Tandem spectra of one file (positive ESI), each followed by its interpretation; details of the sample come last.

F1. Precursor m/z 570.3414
Top (> 70 %): 104.1069 [C5H14NO+], 184.0734 [C5H15NO4P+]
Mid (10–30 %): 86.0965 [C5H12N+]
Low (≤ 10 %): 60.0815, 105.1116, 125.0013, 185.0794, 412.2173, 452.2452, 570.3483
Interpretation: A weak lead: LPC 18:1;O3, C26H52NO10P, [M+H]+. It comes off at 3.1 min.

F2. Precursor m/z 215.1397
Top (> 70 %): 154.1227 [C9H16NO+ loss of CH3NO2]
High (30–70 %): 172.1331 [C9H18NO2+ loss of HNCO]
Mid (10–30 %): 56.0499 [C3H6N+], 109.1012 [C8H13+], 137.0962 [C9H13O+ loss of CH6N2O2], 155.1261
Low (≤ 10 %): 67.0545 [C5H7+], 69.0700 [C5H9+], 95.0854 [C7H11+], 198.1127 [C10H16NO3+ loss of NH3]
Interpretation: [M+H]+ of C10H18N2O3, probably Dethiobiotin, CC1NC(=O)NC1CCCCCC(=O)O. It comes off at 2.1 min.
Chance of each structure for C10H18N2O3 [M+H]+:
- 0.78 Dethiobiotin, CC1NC(=O)NC1CCCCCC(=O)O
- 0.22 other

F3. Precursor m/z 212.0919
Top (> 70 %): 212.0917 [C10H14NO4+ (precursor)]
Mid (10–30 %): 88.0757 [C4H10NO+], 88.9533, 124.0757 [C7H10NO+ loss of C3H4O3], 149.9422, 152.0725
Low (≤ 10 %): 83.0222, 84.9604, 107.0865 [C8H11+], 131.9308
Interpretation: Composition C10H14NO4+; not identified further. A better scan would help confirm this. It comes off at 2.2 min.

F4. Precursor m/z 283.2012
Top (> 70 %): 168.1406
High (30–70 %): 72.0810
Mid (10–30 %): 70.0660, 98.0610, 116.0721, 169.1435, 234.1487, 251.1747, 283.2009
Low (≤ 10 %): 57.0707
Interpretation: Tentative composition C15H27N2O3+. A better scan would help confirm this. It comes off at 2.7 min.

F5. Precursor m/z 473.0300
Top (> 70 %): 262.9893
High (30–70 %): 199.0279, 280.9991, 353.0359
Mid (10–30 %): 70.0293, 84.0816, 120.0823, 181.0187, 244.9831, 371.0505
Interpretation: By mass alone: 84.0816 C5H10N+, 70.0293 C3H4NO+. Often a marker: 84.0816 (lysine or pipecolate immonium); isomers are possible. It comes off at 2.0 min.

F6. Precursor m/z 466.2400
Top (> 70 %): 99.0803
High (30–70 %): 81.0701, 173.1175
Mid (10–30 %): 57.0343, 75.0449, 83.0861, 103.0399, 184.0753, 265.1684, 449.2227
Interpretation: By mass alone: 173.1175 C9H17O3+, 83.0861 C6H11+, 81.0701 C6H9+, 75.0449 C3H7O2+, 57.0343 C3H5O+. It comes off at 2.3 min.

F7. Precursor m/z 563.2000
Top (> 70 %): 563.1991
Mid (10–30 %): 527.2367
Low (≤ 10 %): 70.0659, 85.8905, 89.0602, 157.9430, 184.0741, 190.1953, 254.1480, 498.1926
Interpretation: By mass alone: 89.0602 C4H9O2+, 70.0659 C4H8N+. Often a marker: 89.0602 (polyethylene glycol unit), 70.0659 (proline immonium); isomers are possible. It comes off at 2.9 min.

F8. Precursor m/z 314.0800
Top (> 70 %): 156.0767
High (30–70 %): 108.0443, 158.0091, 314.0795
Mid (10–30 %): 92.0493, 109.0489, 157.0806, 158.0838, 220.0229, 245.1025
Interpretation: By mass alone: 92.0493 C6H6N+. Tentative formulas, best first: C12H16N3O5S+, score 0.30. It comes off at 3.0 min.

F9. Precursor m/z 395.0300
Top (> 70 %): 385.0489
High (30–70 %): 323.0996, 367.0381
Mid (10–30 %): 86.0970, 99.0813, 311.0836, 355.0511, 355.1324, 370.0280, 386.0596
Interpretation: By mass alone: 99.0813 C6H11O+, 86.0970 C5H12N+. It comes off at 3.0 min.

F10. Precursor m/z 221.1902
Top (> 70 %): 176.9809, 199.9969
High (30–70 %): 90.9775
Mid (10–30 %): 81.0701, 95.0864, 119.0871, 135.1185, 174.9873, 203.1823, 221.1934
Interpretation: Likely formula C15H24O ([M+H]+, ion C15H25O+). Much of the strong signal is not assigned to this ion. It comes off at 3.1 min.

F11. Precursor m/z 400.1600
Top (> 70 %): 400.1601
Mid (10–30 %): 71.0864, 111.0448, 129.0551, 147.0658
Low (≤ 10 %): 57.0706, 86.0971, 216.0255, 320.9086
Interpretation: Tentative formulas, best first: C18H26NO9+, score 0.70. If C18H26NO9+: main product ions: 147.0658 C6H11O4+, 129.0551 C6H9O3+, 111.0448 C6H7O2+, 71.0864 C5H11+, 57.0706 C4H9+. It comes off at 2.3 min.

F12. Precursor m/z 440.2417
Top (> 70 %): 104.1070 [C5H14NO+], 184.0735 [C5H15NO4P+]
Mid (10–30 %): 86.0967 [C5H12N+], 440.2394 [C19H39NO8P+ (precursor)]
Low (≤ 10 %): 60.0816, 81.0704, 102.0920, 125.0008 [C2H6O4P+], 186.9959, 354.7794
Interpretation: A weak lead: PC 11:0, C19H38NO8P, [M+H]+. It comes off at 2.9 min.

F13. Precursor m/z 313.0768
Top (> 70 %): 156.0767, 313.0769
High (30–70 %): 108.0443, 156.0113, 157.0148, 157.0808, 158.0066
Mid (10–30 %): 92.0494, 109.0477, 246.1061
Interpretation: By mass alone: 92.0494 C6H6N+. It comes off at 3.0 min.

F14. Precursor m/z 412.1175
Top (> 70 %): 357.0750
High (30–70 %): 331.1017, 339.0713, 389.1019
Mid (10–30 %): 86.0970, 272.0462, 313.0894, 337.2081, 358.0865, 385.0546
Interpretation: Mass differences fit 3 H2O to 358.0865. By mass alone: 86.0970 C5H12N+. Often a marker: 86.0970 (leucine or isoleucine immonium); isomers are possible. It comes off at 3.0 min.

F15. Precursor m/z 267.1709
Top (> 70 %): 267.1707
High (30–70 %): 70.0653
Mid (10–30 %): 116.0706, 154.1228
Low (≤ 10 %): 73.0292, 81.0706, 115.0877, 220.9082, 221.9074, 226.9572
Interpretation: Tentative formulas, best first: C14H23N2O3+, score 0.82. If right, neutral C14H22N2O3, [M+H]+. If C14H23N2O3+: peaks explained: 154.1228 C9H16NO+, 116.0706 C5H10NO2+, 81.0706 C6H9+, 73.0292 C3H5O2+, 70.0653 C4H8N+. It comes off at 2.5 min.

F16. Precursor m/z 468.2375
Top (> 70 %): 104.1070 [C5H14NO+], 184.0735 [C5H15NO4P+]
Mid (10–30 %): 86.0965 [C5H12N+], 89.0605 [C4H9O2+], 99.0815, 468.2349 [C20H39NO9P+ (precursor)]
Low (≤ 10 %): 57.0343 [C3H5O+], 75.0448 [C3H7O2+], 81.0705 [C6H9+], 133.0871
Interpretation: A weak lead: LPC 12:2;O2, C20H38NO9P, [M+H]+. It comes off at 2.9 min.

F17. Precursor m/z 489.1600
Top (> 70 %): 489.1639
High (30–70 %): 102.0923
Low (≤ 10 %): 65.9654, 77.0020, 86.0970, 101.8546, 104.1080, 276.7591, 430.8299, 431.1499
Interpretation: By mass alone: 102.0923 C5H12NO+, 86.0970 C5H12N+. Often a marker: 86.0970 (leucine or isoleucine immonium); isomers are possible. It comes off at 2.9 min.

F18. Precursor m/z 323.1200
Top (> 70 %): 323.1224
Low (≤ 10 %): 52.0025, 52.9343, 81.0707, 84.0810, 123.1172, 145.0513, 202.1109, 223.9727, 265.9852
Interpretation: By mass alone: 123.1172 C9H15+, 84.0810 C5H10N+, 81.0707 C6H9+. Often a marker: 84.0810 (lysine or pipecolate immonium); isomers are possible. It comes off at 2.1 min.

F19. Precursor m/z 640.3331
Top (> 70 %): 464.3010 [C26H42NO6+]
High (30–70 %): 307.2411 [C23H31+], 325.2524 [C23H33O+], 353.2477 [C24H33O2+], 371.2603, 465.3042
Mid (10–30 %): 141.0200, 145.1032, 326.2614 [C23H34O+•], 335.2356 [C24H31O+]
Interpretation: Likely formula C32H49NO12 ([M+H]+, ion C32H50NO12+). Class: Steroids and steroid derivatives. It comes off at 3.2 min.

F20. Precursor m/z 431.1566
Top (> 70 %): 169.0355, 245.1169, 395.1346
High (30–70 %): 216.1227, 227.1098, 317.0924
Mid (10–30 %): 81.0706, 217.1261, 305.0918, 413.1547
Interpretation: Mass differences fit 2 H2O to 395.1346. By mass alone: 81.0706 C6H9+. It comes off at 2.5 min.

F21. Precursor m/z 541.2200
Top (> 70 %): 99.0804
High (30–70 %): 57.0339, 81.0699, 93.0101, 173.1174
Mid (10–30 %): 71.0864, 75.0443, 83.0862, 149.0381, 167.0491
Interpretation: By mass alone: 83.0862 C6H11+, 81.0699 C6H9+, 75.0443 C3H7O2+, 71.0864 C5H11+, 57.0339 C3H5O+. Tentative formulas, best first: C26H38O10P+, score 0.19. It comes off at 2.9 min.

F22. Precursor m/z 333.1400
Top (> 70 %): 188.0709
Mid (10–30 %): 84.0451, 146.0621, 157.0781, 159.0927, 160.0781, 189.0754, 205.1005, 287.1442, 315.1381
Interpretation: By mass alone: 84.0451 C4H6NO+. It comes off at 1.8 min.

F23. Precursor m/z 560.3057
Top (> 70 %): 331.2260 [C21H31O3+]
High (30–70 %): 295.2050 [C21H27O+], 313.2148
Mid (10–30 %): 141.0201, 253.1986, 271.2094, 283.2084, 301.2190, 314.2244 [C21H30O2+•], 332.2350 [C21H32O3+•]
Interpretation: Composition C27H46NO11+; not identified further. Class: Steroids and steroid derivatives. A better scan would help confirm this. It comes off at 3.0 min.

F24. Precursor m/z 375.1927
Top (> 70 %): 261.0865 [C13H13N2O4+]
High (30–70 %): 215.0816 [C12H11N2O2+]
Mid (10–30 %): 187.0892, 199.0892, 243.0759 [C13H11N2O3+], 262.0943 [C13H14N2O4+•], 375.1907 [C20H27N2O5+ (precursor)]
Low (≤ 10 %): 174.0563, 197.0739, 259.1116 [C19H15O+]
Interpretation: Tentative composition C20H27N2O5+. A better scan would help confirm this. It comes off at 2.5 min.

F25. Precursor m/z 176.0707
Top (> 70 %): 130.0652 [C9H8N+ indolylmethyl (quinolinium)]
Mid (10–30 %): 128.9508, 131.0686
Low (≤ 10 %): 55.9348, 102.0550, 125.0026, 135.9455, 146.9614, 153.9558, 176.0705 [C10H10NO2+ (precursor)]
Interpretation: [M+H]+ of C10H9NO2, probably Indole-3-acetic acid, O=C(O)Cc1c[nH]c2ccccc12. Class: Indoles and derivatives. It comes off at 2.6 min.
Chance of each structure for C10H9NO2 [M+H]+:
- 0.78 Indole-3-acetic acid, O=C(O)Cc1c[nH]c2ccccc12
- 0.22 other

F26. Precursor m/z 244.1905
Top (> 70 %): 130.0864 [C6H12NO2+]
High (30–70 %): 84.0807 [C5H10N+], 102.0913 [C5H12NO+]
Mid (10–30 %): 86.0963 [C5H12N+]
Low (≤ 10 %): 84.9601, 131.0913, 162.0086, 200.1130, 228.1263, 244.1940
Interpretation: Likely formula C13H25NO3 ([M+H]+, ion C13H26NO3+). Class: Carboxylic acids and derivatives. It comes off at 2.5 min.

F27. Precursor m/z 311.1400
Top (> 70 %): 188.0707 [C11H10NO2+]
High (30–70 %): 107.0492 [C7H7O+]
Mid (10–30 %): 146.0618, 294.1159
Low (≤ 10 %): 73.0290 [C3H5O2+], 108.0533, 120.0824, 189.0766, 248.9028, 288.9310
Interpretation: Likely formula C18H18N2O3 ([M+H]+, ion C18H19N2O3+). It comes off at 2.5 min.
Chance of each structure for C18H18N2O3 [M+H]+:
- 0.14 O=C(O)C(Cc1c[nH]c2ccccc12)NCc1ccc(O)cc1
- 0.86 other

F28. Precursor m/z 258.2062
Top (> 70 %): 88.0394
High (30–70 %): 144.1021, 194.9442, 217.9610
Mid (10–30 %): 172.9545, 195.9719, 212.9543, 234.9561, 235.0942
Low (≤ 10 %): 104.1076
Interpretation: Composition C14H28NO3+; not identified further. A better scan would help confirm this. Much of the strong signal is not assigned to this ion. It comes off at 2.9 min.

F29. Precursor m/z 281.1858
Top (> 70 %): 281.1853 [C15H25N2O3+ (precursor)]
Mid (10–30 %): 100.1120 [C6H14N+]
Low (≤ 10 %): 69.0706 [C5H9+], 83.0861 [C6H11+], 193.1004, 196.0861, 209.0923 [C10H13N2O3+ loss of C5H12], 235.1806 [C14H23N2O+ loss of CH2O2], 236.1864, 257.9707
Interpretation: Likely formula C15H24N2O3 ([M+H]+, ion C15H25N2O3+). A better scan would help confirm this. It comes off at 2.8 min.

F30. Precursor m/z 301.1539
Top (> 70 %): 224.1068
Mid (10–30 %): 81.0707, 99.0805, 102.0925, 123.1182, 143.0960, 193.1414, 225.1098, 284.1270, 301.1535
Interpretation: Mass differences fit NH3 to 284.1270. Tentative formulas, best first: C17H21N2O3+, score 0.94. If right, neutral C17H20N2O3, [M+H]+. If C17H21N2O3+: fragments: 284.1270 C17H18NO3+, 224.1068 C15H14NO+, 99.0805 C6H11O+, 81.0707 C6H9+. It comes off at 1.9 min.

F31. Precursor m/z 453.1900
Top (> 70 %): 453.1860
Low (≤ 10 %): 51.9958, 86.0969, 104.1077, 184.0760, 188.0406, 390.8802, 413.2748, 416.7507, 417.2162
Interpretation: By mass alone: 104.1077 C5H14NO+, 86.0969 C5H12N+. Often a marker: 104.1077 (choline); isomers are possible. It comes off at 2.7 min.

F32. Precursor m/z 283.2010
Top (> 70 %): 70.0654 [C4H8N+], 168.1383 [C10H18NO+]
High (30–70 %): 116.0707 [C5H10NO2+], 283.2009 [C15H27N2O3+ (precursor)]
Mid (10–30 %): 169.1418
Low (≤ 10 %): 71.0693, 98.0610, 238.1840, 251.1755 [C14H23N2O2+ loss of CH4O], 267.1725
Interpretation: Tentative composition C15H27N2O3+. Class: Carboxylic acids and derivatives. A better scan would help confirm this. It comes off at 3.1 min.

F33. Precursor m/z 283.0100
Top (> 70 %): 223.9705 [C9H7BrNO+ loss of C2H5NO], 225.9684, 265.9806 [C11H9BrNO2+ loss of NH3], 267.9785
Mid (10–30 %): 117.0573 [C8H7N+•], 143.0730 [C10H9N+•], 224.9738, 266.9838
Low (≤ 10 %): 158.0838, 237.0018 [C10H10BrN2+ loss of CH2O2]
Interpretation: Tentatively 5-Bromo-tryptophan, NC(Cc1c[nH]c2ccc(Br)cc12)C(=O)O or a related isomer (C11H11BrN2O2, [M+H]+). Class: Indoles and derivatives. It comes off at 2.1 min.
Chance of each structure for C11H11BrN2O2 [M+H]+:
- 0.28 2-amino-3-(6-bromo-1H-indol-3-yl)propanoic acid, NC(Cc1c[nH]c2cc(Br)ccc12)C(=O)O
- 0.23 5-Bromo-tryptophan, NC(Cc1c[nH]c2ccc(Br)cc12)C(=O)O
- 0.49 other

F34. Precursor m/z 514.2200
Top (> 70 %): 162.0912 [C10H12NO+]
High (30–70 %): 102.0915 [C5H12NO+], 120.0808 [C8H10N+], 188.0706 [C11H10NO2+], 394.1763 [C22H24N3O4+]
Mid (10–30 %): 134.0981, 205.1004 [C16H13+], 352.1708
Low (≤ 10 %): 144.0825, 163.0964
Interpretation: Tentative composition C26H32N3O8+. It comes off at 3.0 min.

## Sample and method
Sample origin: Homo sapiens
Instrument: Q Exactive
Study design: Untargeted metabolomics of human plasma and stool samples to study the effect of sleep and circadian disruption. Runs include plasma and stool samples plus solvent blanks, methanol QC and standard mix runs.
Preparation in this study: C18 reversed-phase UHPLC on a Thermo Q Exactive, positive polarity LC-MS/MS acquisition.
Material: blood plasma
Method: C18 RP-UHPLC, positive mode, Q Exactive
Title: ONR HumanStudy
Keywords: Sleep
